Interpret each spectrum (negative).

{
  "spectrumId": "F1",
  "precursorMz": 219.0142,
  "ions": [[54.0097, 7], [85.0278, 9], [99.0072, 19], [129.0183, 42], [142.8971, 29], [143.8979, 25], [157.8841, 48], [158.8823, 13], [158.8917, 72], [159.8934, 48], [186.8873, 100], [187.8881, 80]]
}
Likely inorganic or metal-containing ion. (p = 0.80) The spectrum may be mixed. Elutes at 622 s. Energy setting: 21.5.

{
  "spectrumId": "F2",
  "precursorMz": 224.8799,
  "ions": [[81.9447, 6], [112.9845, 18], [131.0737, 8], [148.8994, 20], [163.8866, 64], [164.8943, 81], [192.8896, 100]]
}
Likely inorganic or metal-containing ion. (p = 0.80). Elutes at 622 s. Energy setting: 21.5.

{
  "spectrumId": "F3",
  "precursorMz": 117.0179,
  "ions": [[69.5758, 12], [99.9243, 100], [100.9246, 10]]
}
Likely inorganic or metal-containing ion. This scan alone may not settle the call. (p = 0.78) The spectrum may be mixed. Elutes at 623 s. Energy setting: 21.5.

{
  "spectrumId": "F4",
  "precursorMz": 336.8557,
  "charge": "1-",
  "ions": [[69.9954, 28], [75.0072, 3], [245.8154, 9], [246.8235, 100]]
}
Likely inorganic or metal-containing ion. (p = 0.80). Elutes at 623 s. Energy setting: 21.5.

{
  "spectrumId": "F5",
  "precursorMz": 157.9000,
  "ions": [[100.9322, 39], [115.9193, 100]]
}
Likely inorganic or metal-containing ion. (p = 0.80). Elutes at 623 s. Energy setting: 21.5.

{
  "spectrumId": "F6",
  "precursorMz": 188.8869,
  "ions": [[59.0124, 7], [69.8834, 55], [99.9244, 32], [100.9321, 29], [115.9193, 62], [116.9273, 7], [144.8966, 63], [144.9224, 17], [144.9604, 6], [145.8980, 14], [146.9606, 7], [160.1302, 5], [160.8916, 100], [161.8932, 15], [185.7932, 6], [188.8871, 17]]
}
Likely inorganic or metal-containing ion. (p = 0.80). Elutes at 623 s. Energy setting: 21.5.

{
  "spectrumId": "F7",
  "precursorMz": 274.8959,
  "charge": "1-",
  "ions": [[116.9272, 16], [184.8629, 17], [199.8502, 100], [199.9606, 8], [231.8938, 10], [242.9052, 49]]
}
Likely inorganic or metal-containing ion. (p = 0.80). Elutes at 623 s. Energy setting: 21.5.

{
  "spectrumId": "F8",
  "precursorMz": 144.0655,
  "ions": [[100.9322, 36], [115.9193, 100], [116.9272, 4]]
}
Likely inorganic or metal-containing ion. (p = 0.80). Elutes at 623 s. Energy setting: 21.5.

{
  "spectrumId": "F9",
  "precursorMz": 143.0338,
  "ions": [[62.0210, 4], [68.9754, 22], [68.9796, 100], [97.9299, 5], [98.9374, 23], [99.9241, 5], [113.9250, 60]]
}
Likely inorganic or metal-containing ion. This scan alone may not settle the call. (p = 0.78) The spectrum may be mixed. Elutes at 623 s. Energy setting: 21.5.

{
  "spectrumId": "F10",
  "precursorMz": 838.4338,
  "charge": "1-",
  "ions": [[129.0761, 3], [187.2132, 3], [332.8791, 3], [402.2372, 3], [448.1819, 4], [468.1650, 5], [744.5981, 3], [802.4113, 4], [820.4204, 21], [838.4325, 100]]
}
Probably not a sample metabolite as such: salt cluster ion, H5O3Cl13Na11K2-. (p = 0.51). Elutes at 624 s. Energy setting: 21.5.

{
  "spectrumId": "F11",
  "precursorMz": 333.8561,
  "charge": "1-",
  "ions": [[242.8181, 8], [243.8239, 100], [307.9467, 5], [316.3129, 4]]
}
Likely inorganic or metal-containing ion. (p = 0.65). Elutes at 625 s. Energy setting: 21.5.

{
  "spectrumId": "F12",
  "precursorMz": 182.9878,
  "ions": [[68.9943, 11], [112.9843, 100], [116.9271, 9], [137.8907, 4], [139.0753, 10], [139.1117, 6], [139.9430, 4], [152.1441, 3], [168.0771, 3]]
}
Likely inorganic or metal-containing ion. (p = 0.80). Elutes at 625 s. Energy setting: 21.5.

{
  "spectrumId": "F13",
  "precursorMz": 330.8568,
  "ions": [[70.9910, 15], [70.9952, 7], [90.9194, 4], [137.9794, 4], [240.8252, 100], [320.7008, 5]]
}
Likely inorganic or metal-containing ion. This scan alone may not settle the call. (p = 0.78). Elutes at 625 s. Energy setting: 21.5.

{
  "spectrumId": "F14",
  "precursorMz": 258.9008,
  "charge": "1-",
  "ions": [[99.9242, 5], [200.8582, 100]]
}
Likely inorganic or metal-containing ion. This scan alone may not settle the call. (p = 0.78). Elutes at 625 s. Energy setting: 21.5.

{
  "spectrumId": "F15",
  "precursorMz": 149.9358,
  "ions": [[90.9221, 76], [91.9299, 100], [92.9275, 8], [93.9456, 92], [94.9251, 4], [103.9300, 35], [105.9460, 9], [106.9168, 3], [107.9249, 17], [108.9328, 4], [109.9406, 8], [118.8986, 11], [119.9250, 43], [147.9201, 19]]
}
Likely inorganic or metal-containing ion. (p = 0.80). Elutes at 625 s. Energy setting: 21.5.

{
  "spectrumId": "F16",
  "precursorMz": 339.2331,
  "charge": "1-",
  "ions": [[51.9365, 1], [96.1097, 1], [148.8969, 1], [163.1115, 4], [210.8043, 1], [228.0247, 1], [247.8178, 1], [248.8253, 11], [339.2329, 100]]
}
Ion formula C23H31O2-; adduct and structure open. Elutes at 625 s. Energy setting: 21.5.

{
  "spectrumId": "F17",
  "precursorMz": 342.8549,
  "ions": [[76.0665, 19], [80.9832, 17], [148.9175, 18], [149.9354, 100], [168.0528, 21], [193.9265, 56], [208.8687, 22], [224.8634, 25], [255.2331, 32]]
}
Likely inorganic or metal-containing ion. This scan alone may not settle the call. (p = 0.78). Elutes at 626 s. Energy setting: 21.5.

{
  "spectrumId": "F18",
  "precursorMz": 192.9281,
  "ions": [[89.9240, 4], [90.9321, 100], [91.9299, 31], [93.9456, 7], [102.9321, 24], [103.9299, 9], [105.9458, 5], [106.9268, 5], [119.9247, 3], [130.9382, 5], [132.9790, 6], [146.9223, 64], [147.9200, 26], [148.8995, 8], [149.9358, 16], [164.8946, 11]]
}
Likely inorganic or metal-containing ion. (p = 0.80). Elutes at 627 s. Energy setting: 21.5.

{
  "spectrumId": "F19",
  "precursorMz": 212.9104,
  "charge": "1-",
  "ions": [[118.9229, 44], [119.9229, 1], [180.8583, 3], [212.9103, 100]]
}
Likely inorganic or metal-containing ion. (p = 0.80). Elutes at 627 s. Energy setting: 21.5.

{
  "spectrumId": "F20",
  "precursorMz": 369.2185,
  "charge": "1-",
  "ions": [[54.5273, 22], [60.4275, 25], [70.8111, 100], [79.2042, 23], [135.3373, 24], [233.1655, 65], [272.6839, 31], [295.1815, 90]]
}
Ion formula probably C22H29N2O3-. Much of the strong signal is not assigned to this ion. Elutes at 627 s. Energy setting: 21.5.

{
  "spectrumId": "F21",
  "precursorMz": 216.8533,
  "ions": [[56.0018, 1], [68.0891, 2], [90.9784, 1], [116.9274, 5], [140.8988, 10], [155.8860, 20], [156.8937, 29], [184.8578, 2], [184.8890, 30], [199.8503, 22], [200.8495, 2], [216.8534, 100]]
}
Likely inorganic or metal-containing ion. (p = 0.80) The spectrum may be mixed. Elutes at 627 s. Energy setting: 21.5.

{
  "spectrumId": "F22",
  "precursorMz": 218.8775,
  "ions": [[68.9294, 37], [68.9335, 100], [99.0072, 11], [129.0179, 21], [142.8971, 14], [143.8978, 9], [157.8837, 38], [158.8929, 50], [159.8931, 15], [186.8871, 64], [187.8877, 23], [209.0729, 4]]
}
Likely inorganic or metal-containing ion. (p = 0.80) The spectrum may be mixed. Elutes at 627 s. Energy setting: 21.5.

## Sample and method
Sample origin: Solanum lycopersicum
Acquired on: Thermo Q Exactive Plus Orbitrap
Study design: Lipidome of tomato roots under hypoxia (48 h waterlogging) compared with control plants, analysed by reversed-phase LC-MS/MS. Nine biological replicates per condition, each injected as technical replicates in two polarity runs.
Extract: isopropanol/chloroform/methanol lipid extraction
Material: roots
Strain: Moneymaker
Treatment: hypoxia (48 h waterlogging)
Method: C30 reversed phase, negative mode
Study: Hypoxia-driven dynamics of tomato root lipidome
